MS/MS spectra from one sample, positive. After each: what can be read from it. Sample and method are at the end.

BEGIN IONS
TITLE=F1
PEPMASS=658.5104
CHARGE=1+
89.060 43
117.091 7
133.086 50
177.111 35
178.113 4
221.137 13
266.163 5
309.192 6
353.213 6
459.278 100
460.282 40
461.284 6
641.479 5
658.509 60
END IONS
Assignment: Fragment formulas: 459.278 C20H43O11+, 133.086 C6H13O3+. C33H72NO11+; most likely C33H68O11 as [M+NH4]+. No structure assigned. Elutes at 5.2 min.
Ranked candidates for C33H68O11 [M+NH4]+: CCCCCCCCCCCC(C)OCCOCCOCCOCCOCCOCCOCCOCCOCCOCCO (0.13); C13-Alcohol-10-ethoxylate, CCCCCCCCCCCCCOCCOCCOCCOCCOCCOCCOCCOCCOCCOCCO (0.11); other (0.76)

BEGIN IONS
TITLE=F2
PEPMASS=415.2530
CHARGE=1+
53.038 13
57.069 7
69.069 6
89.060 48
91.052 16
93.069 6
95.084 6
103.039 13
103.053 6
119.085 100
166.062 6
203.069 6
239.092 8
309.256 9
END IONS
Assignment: [M+H]+ of C18H38O10, probably Nonaethylene glycol, OCCOCCOCCOCCOCCOCCOCCOCCOCCO. Class: Organooxygen compounds. This scan alone may not settle the call. Elutes at 5.2 min.
Ranked candidates for C18H38O10 [M+H]+: Nonaethylene glycol, OCCOCCOCCOCCOCCOCCOCCOCCOCCO (0.81); other (0.19)

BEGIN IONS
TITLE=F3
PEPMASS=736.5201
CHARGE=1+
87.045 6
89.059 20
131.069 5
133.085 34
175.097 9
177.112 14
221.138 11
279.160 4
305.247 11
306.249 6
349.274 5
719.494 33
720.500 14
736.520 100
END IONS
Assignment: Losses from the precursor: NH3 to 719.494. Fragments with one fitting formula: 89.059 C4H9O2+, 87.045 C4H7O2+. Elutes at 4.7 min.

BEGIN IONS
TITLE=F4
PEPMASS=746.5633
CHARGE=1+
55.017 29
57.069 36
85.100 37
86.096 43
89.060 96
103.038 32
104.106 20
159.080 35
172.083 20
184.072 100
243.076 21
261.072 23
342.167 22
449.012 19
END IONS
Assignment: Fragments with one fitting formula: 89.060 C4H9O2+, 86.096 C5H12N+, 85.100 C6H13+. Elutes at 5.1 min.

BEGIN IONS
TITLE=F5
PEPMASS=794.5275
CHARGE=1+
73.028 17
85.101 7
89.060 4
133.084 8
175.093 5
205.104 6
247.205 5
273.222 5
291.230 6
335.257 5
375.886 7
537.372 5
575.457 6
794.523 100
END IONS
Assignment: Fragments with one fitting formula: 89.060 C4H9O2+, 85.101 C6H13+, 73.028 C3H5O2+. Elutes at 5.2 min.

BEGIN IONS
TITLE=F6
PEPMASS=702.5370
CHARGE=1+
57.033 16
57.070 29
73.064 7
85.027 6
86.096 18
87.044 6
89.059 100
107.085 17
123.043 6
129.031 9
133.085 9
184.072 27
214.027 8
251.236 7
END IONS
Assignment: Fragments: 107.085 C8H11+, 89.059 C4H9O2+, 57.070 C4H9+. Best ion formula, uncertain: C35H76NO12+. Elutes at 5.1 min.

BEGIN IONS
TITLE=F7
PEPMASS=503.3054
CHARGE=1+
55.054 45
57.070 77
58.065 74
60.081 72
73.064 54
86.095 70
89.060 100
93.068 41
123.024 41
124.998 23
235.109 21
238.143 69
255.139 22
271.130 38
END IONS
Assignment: Fragments with one fitting formula: 89.060 C4H9O2+, 58.065 C3H8N+, 57.070 C4H9+. Elutes at 5.1 min.

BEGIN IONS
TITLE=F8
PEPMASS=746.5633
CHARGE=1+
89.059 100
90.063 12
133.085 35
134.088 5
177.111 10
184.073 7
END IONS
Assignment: Assigned ions: 133.085 C6H13O3+, 89.059 C4H9O2+. C37H80NO13+; most likely C37H76O13 as [M+NH4]+. No structure assigned. Class: Organooxygen compounds. Elutes at 5.1 min.
Ranked candidates for C37H76O13 [M+NH4]+: CCCCCCCCCCCCCOCCOCCOCCOCCOCCOCCOCCOCCOCCOCCOCCOCCO (0.46); CC(C)CCCCCCCCCCOCCOCCOCCOCCOCCOCCOCCOCCOCCOCCOCCOCCO (0.04); other (0.50)

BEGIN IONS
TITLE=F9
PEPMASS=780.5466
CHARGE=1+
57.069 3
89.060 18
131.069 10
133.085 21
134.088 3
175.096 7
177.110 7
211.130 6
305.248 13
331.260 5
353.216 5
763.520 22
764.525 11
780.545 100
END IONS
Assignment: Losses from the precursor: NH3 to 763.520. Main product ions: 763.520 C40H75O13+, 305.248 C20H33O2+, 133.085 C6H13O3+, 89.060 C4H9O2+. Best ion formula, uncertain: C40H78NO13+. Elutes at 4.6 min.

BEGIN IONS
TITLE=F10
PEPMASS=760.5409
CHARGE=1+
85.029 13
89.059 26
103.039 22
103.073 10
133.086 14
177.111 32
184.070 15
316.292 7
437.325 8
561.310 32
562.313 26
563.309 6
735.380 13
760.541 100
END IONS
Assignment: Fragments with one fitting formula: 133.086 C6H13O3+, 103.039 C4H7O3+, 89.059 C4H9O2+. Elutes at 5.1 min.

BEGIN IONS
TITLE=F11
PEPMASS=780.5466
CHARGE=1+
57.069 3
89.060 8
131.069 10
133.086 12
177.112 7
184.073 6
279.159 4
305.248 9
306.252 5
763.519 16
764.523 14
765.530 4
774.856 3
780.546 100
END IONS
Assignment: Losses from the precursor: NH3 to 763.519. Fragments with one fitting formula: 133.086 C6H13O3+, 89.060 C4H9O2+, 57.069 C4H9+. Elutes at 4.6 min.

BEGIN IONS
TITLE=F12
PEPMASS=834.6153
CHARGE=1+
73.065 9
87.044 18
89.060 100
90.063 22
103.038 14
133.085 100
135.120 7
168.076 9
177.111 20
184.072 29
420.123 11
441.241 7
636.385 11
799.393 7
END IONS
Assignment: C41H88NO15+; most likely C41H84O15 as [M+NH4]+. No structure assigned. Class: Organooxygen compounds. This scan alone may not settle the call. Elutes at 5.0 min.
Ranked candidates for C41H84O15 [M+NH4]+: CCCCCCCCCCCCCOCCOCCOCCOCCOCCOCCOCCOCCOCCOCCOCCOCCOCCOCCO (0.20); CC(C)CCCCCCCCCCOCCOCCOCCOCCOCCOCCOCCOCCOCCOCCOCCOCCOCCOCCO (0.05); other (0.75)

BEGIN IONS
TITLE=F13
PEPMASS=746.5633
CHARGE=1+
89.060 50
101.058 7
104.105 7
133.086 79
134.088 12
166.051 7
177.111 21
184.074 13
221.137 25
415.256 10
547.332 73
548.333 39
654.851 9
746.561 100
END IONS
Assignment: Tentatively CCCCCCCCCCCCCOCCOCCOCCOCCOCCOCCOCCOCCOCCOCCOCCOCCO or a related isomer (C37H76O13, [M+NH4]+). This scan alone may not settle the call. Elutes at 5.1 min.
Ranked candidates for C37H76O13 [M+NH4]+: CCCCCCCCCCCCCOCCOCCOCCOCCOCCOCCOCCOCCOCCOCCOCCOCCO (0.19); CC(C)CCCCCCCCCCOCCOCCOCCOCCOCCOCCOCCOCCOCCOCCOCCOCCO (0.03); other (0.78)

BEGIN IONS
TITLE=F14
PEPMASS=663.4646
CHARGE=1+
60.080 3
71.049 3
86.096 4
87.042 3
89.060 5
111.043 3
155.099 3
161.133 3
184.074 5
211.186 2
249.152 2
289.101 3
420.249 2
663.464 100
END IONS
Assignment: Fragments with one fitting formula: 161.133 C12H17+, 89.060 C4H9O2+, 86.096 C5H12N+. Elutes at 5.1 min.

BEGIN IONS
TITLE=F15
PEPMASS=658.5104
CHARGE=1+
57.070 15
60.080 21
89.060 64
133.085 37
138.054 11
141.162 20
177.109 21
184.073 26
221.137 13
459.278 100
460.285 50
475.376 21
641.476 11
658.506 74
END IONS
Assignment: Peaks explained: 459.278 C20H43O11+, 89.060 C4H9O2+. Best ion formula, uncertain: C33H72NO11+. Elutes at 5.2 min.

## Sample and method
Species: Tunicata
Mass spectrometer: 6545 Q-TOF LC/MS
Preparation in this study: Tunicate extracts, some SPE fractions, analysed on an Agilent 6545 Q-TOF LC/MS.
Material: tunicate
Method: Agilent 6545 Q-TOF LC/MS
Data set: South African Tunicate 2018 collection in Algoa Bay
